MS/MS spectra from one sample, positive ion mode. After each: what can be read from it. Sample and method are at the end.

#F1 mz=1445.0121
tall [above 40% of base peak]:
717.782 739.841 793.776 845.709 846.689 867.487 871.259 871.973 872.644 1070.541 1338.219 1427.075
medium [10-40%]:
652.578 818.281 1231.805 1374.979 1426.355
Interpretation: Ion formula probably C79H146NO17P2+. What was isolated is the M+2 isotope of that ion. Retention 3945 s.

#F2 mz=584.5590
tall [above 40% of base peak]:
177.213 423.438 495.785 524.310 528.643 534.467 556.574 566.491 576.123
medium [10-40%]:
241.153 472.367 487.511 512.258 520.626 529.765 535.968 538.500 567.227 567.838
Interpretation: Ion formula probably C36H74NO4+. A better scan would help confirm this. Retention 3928 s.

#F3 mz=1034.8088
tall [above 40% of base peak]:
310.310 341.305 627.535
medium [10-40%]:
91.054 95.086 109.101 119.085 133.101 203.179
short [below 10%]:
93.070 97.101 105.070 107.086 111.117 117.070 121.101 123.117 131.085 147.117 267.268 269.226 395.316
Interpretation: Fragments with one fitting formula: 133.101 C10H13+, 131.085 C10H11+, 123.117 C9H15+, 121.101 C9H13+, 119.085 C9H11+, 117.070 C9H9+, 109.101 C8H13+, 107.086 C8H11+, 105.070 C8H9+, 97.101 C7H13+, 95.086 C7H11+, 93.070 C7H9+, 91.054 C7H7+. Retention 3959 s.

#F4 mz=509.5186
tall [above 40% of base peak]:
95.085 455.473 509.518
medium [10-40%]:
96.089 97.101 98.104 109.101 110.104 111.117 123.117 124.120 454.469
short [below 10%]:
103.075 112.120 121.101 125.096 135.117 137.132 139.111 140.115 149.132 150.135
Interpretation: Fragments with one fitting formula: 149.132 C11H17+, 137.132 C10H17+, 135.117 C10H15+, 125.096 C8H13O+, 123.117 C9H15+, 121.101 C9H13+, 111.117 C8H15+, 109.101 C8H13+, 103.075 C5H11O2+, 97.101 C7H13+, 95.085 C7H11+. Retention 3953 s.

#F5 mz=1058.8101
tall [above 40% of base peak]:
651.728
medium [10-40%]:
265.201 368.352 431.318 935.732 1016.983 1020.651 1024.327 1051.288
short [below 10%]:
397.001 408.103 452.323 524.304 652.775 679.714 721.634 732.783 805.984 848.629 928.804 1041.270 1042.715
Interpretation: Ion formula probably C63H113NO9P+. A better scan would help confirm this. Retention 3935 s.

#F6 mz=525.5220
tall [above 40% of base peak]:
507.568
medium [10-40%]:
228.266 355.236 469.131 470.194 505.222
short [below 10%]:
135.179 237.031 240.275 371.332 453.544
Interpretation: Ion formula probably C34H69O3+. Another ion of the same compound would help confirm this. Retention 3946 s.

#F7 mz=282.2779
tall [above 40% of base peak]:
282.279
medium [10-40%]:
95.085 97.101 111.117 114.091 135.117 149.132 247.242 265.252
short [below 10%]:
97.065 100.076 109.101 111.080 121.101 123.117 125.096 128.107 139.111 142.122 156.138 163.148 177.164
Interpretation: A weak lead: FA 18:1 amide, C18H35NO, [M+H]+. Retention 3961 s.
Annotated peaks: 95.085 C7H11+; 97.065 C6H9O+; 97.101 C7H13+; 100.076 C5H10NO+; 109.101 C8H13+; 111.080 C7H11O+; 111.117 C8H15+; 114.091 C6H12NO+; 121.101 C9H13+; 123.117 C9H15+; 125.096 C8H13O+; 128.107 C7H14NO+; 135.117 C10H15+; 139.111 C9H15O+; 142.122 C8H16NO+; 149.132 C11H17+; 156.138 C9H18NO+; 247.242 C18H31+ (loss of H2O + NH3); 265.252 C18H33O+ (loss of NH3); 282.279 C18H36NO+ (precursor)

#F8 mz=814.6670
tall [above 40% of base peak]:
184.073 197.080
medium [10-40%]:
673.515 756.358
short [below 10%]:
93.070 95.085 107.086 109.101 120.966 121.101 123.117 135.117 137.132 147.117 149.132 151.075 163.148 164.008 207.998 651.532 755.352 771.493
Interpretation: Fragments with one fitting formula: 109.101 C8H13+, 95.085 C7H11+. Retention 3931 s.

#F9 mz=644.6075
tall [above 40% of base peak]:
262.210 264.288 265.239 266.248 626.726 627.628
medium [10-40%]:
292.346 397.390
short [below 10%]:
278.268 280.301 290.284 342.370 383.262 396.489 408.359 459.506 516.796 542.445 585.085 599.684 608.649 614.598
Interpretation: Ion formula probably C39H80NO5+. What was isolated is the M+2 isotope of that ion. Retention 3916 s.

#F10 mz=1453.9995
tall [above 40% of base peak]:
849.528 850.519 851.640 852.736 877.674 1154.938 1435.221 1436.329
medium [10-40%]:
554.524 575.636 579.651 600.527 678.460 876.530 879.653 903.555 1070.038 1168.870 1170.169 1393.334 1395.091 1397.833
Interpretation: Ion formula probably C81H147O17P2+. Another ion of the same compound would help confirm this. Some main peaks are unassigned, so the spectrum may be mixed. Retention 3960 s.

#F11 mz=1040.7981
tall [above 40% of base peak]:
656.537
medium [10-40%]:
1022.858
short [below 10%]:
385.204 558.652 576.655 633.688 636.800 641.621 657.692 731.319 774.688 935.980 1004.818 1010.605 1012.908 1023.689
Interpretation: Ion formula probably C63H111NO8P+. Another ion of the same compound would help confirm this. Retention 3926 s.

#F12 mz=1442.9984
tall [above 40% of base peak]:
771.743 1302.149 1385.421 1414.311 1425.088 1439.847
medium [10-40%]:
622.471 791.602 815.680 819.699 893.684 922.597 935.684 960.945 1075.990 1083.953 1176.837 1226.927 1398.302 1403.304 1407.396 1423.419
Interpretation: Ion formula probably C79H146NO17P2+. Retention 3929 s.

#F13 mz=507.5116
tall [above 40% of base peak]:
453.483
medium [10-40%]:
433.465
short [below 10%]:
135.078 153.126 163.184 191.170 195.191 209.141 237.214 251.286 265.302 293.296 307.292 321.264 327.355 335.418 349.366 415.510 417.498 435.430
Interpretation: Ion formula probably C34H67O2+. A better scan would help confirm this. Retention 3944 s.

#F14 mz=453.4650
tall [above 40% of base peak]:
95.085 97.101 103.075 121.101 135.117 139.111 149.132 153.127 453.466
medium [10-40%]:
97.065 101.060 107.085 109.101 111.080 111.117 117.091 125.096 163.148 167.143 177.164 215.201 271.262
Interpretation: [M+H]+ of C30H60O2; a weak lead is methyl nonacosanoate, CCCCCCCCCCCCCCCCCCCCCCCCCCCCC(=O)OC or something close to it. Likely class: Fatty Acyls. Retention 3947 s.
Annotated peaks: 95.085 C7H11+; 97.065 C6H9O+; 97.101 C7H13+; 101.060 C5H9O2+; 103.075 C5H11O2+; 107.085 C8H11+; 109.101 C8H13+; 111.080 C7H11O+; 111.117 C8H15+; 117.091 C6H13O2+; 121.101 C9H13+; 125.096 C8H13O+; 135.117 C10H15+; 139.111 C9H15O+; 149.132 C11H17+; 153.127 C10H17O+; 163.148 C12H19+; 167.143 C11H19O+; 177.164 C13H21+; 215.201 C13H27O2+; 271.262 C17H35O2+; 453.466 C30H61O2+ (precursor)
Structure candidates for C30H60O2 [M+H]+, most likely first: methyl nonacosanoate, CCCCCCCCCCCCCCCCCCCCCCCCCCCCC(=O)OC 37%; ethyl octacosanoate, CCCCCCCCCCCCCCCCCCCCCCCCCCCC(=O)OCC 6%; Octyl docosanoate, CCCCCCCCCCCCCCCCCCCCCC(=O)OCCCCCCCC 4%; something else 53%

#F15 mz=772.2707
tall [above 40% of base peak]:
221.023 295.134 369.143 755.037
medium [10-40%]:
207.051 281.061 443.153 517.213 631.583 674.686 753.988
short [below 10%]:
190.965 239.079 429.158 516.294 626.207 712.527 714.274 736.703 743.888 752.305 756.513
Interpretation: Likely siloxane background ion. A better scan would help confirm this. Retention 3925 s.

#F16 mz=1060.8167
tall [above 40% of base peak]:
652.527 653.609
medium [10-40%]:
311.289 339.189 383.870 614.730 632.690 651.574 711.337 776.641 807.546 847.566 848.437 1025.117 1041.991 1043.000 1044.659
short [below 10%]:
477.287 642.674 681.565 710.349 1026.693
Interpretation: Ion formula probably C63H113NO9P+. What was isolated is the M+2 isotope of that ion. Retention 3940 s.

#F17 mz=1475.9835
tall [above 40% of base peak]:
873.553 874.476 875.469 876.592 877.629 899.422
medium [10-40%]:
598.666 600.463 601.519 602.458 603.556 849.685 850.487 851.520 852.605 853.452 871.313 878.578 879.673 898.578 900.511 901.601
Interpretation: Ion formula probably C81H144NaO17P2+. What was isolated is the M+2 isotope of that ion. Retention 3907 s.

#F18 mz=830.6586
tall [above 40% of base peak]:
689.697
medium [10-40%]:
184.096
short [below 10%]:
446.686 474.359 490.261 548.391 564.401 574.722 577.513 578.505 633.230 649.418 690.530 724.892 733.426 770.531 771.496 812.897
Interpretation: A weak lead: PC 39:1, C47H92NO8P, [M+H]+. A better scan would help confirm this. Retention 3915 s.
Annotated peaks: 184.096 C9H14NO3+

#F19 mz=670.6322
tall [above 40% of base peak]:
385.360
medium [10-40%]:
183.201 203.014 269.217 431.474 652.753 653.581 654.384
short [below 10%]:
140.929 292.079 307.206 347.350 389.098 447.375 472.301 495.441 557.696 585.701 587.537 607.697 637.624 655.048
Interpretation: Ion formula probably C41H84NO5+. A better scan would help confirm this. Retention 3910 s.

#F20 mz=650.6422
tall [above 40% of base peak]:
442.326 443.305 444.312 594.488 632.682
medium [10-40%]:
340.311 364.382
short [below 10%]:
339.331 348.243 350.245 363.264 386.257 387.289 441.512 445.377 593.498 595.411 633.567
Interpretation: Ion formula probably C42H84NO3+. A better scan would help confirm this. Retention 3934 s.

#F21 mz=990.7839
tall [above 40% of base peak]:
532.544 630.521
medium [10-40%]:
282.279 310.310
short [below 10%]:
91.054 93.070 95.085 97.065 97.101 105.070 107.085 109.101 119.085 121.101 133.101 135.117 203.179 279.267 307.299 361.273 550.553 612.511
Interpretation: Ion formula probably C59H109NO8P+. Retention 3944 s.
Annotated peaks: 95.085 C7H11+; 121.101 C9H13+; 282.279 C18H36NO+; 307.299 C21H39O+; 310.310 C20H40NO+; 361.273 C23H37O3+; 612.511 C36H71NO4P+; 630.521 C36H73NO5P+

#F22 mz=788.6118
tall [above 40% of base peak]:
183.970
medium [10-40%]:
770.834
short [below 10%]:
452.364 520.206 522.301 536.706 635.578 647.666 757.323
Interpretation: Ion formula probably C44H87NO8P+. Retention 3939 s.

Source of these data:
Species: Mus musculus
Acquired on: LTQ Orbitrap Velos
Treatment: West Nile virus E218A mutant
Method: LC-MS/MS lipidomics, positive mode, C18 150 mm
Strain: C57BL/6J
Time: 1 days
Extract: MPLEx chloroform/methanol, lipid phase
Material: brain cortex
Study: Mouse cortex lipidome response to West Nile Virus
Tags: omics, lipidomics, WNV
